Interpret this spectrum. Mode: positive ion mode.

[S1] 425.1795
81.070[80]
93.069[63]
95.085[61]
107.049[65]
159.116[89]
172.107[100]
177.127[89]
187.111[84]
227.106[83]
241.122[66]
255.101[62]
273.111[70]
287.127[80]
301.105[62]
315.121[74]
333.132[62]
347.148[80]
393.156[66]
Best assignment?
Ion formula probably C21H29O9+. (p = 0.65). It comes off at 7.9 min.
Peaks:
81.070 C6H9+
93.069 C7H9+
95.085 C7H11+
107.049 C7H7O+
159.116 C12H15+
177.127 C12H17O+
187.111 C13H15O+
227.106 C15H15O2+
241.122 C16H17O2+
273.111 C16H17O4+
287.127 C17H19O4+
315.121 C18H19O5+
333.132 C18H21O6+
347.148 C19H23O6+

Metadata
Source given for the study: environmental samples
Preparation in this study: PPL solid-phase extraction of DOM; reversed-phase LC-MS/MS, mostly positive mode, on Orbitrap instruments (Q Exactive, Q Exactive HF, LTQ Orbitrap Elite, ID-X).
Material: algae extract 45% in marine DOM
Method: laboratory 16
Extract: PPL solid-phase extraction
Dataset: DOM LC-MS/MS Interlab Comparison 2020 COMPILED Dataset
